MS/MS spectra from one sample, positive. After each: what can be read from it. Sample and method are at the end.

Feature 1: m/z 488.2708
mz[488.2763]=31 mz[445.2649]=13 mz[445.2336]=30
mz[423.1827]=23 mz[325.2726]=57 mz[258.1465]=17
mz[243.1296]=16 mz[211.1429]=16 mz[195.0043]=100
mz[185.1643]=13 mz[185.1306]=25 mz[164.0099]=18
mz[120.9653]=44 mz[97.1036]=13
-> Tentatively the lipid LPE 17:1 (C22H44NO7P, [M+Na]+). Retention 608 s.
Peaks: 488.2763: C22H44NNaO7P+ (precursor) | 445.2649: C21H43NaO6P+ | 445.2336: C20H39NaO7P+

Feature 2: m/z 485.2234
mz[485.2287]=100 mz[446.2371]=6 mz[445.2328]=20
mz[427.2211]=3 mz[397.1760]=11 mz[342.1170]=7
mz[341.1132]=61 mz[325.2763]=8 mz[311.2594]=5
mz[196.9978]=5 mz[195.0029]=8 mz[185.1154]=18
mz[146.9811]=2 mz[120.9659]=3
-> Ion formula probably C22H39NaO8P+. Retention 621 s.
Structure candidates for C22H39O8P [M+Na]+, most likely first: CCCCOCCOCCOP(=O)(OCCOCCOCCCC)Oc1ccccc1 (in silico): 0.16 | something else: 0.84
Peaks: 485.2287: C22H39NaO8P+ (precursor) | 341.1132: C14H23NaO6P+ | 311.2594: C19H35O3+ | 146.9811: C2H5NaO4P+

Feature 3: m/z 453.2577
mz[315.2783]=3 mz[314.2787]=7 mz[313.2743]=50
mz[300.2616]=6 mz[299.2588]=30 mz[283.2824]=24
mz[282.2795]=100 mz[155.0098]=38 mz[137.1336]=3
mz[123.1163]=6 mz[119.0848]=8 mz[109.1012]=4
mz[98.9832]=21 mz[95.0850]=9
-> C21H42O8P+; most likely C21H41O8P as [M+H]+. No structure assigned. A better scan would help confirm this. Retention 635 s.
Peaks: 313.2743: C19H37O3+ | 299.2588: C18H35O3+ | 155.0098: C3H8O5P+ | 123.1163: C9H15+ | 119.0848: C9H11+ | 98.9832: H4O4P+ | 95.0850: C7H11+

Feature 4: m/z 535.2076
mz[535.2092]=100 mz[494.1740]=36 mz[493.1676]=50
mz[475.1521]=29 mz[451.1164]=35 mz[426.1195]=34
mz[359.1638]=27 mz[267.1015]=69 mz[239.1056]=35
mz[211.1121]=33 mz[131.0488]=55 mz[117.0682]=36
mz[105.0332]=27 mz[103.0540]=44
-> C34H31O6+; most likely C34H30O6 as [M+H]+. No structure assigned. A better scan would help confirm this. Retention 654 s.
Structure candidates for C34H30O6 [M+H]+, most likely first: CC(C)C1=C(O)C(=O)C(C=Cc2ccccc2)=C(C2=C(C=Cc3ccccc3)C(=O)C(O)=C(C(C)C)C2=O)C1=O (in silico): 0.11 | something else: 0.89
Peaks: 535.2092: C34H31O6+ (precursor) | 475.1521: C31H23O5+ | 451.1164: C28H19O6+ | 359.1638: C24H23O3+ | 267.1015: C17H15O3+ | 239.1056: C16H15O2+ | 211.1121: C15H15O+ | 131.0488: C9H7O+ | 117.0682: C9H9+ | 105.0332: C7H5O+ | 103.0540: C8H7+

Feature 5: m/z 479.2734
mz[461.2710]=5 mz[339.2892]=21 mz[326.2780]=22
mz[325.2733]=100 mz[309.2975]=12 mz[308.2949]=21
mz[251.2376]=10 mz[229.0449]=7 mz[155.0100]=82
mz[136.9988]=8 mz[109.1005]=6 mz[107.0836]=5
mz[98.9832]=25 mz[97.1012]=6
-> Ion formula probably C23H44O8P+. Likely class: Glycerophospholipids. Retention 662 s.
Peaks: 339.2892: C21H39O3+ | 325.2733: C20H37O3+ | 251.2376: C17H31O+ | 229.0449: C6H14O7P+ | 136.9988: C3H6O4P+ | 109.1005: C8H13+ | 107.0836: C8H11+ | 98.9832: H4O4P+ | 97.1012: C7H13+

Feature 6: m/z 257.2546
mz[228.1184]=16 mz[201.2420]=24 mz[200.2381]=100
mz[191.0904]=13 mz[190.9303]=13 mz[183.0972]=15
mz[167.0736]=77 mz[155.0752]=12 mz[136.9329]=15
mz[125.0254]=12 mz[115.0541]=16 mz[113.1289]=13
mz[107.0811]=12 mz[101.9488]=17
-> No confident match or formula. Retention 664 s.

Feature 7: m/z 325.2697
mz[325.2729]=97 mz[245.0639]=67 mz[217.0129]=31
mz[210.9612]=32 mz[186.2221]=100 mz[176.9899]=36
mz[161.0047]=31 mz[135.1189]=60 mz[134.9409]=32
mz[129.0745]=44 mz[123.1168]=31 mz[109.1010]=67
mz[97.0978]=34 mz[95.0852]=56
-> Low-mass fragments fit 123.1168 C9H15+. Retention 665 s.

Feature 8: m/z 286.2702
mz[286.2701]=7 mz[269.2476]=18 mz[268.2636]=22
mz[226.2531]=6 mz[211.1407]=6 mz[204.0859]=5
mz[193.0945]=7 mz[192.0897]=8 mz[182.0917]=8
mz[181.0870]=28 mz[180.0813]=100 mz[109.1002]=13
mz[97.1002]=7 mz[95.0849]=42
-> Ion formula probably C17H36NO2+. Much of the strong signal is not assigned to this ion. Retention 671 s.

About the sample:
Organism or sample type: Photorhabdus or Xenorhabdus
Acquired on: impact
Preparation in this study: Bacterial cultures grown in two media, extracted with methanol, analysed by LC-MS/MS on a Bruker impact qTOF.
Extract: methanol
Material: bacterial culture extract
Method: Bruker impact qTOF LC-MS/MS
Dataset: PhotoXeno Thai screen
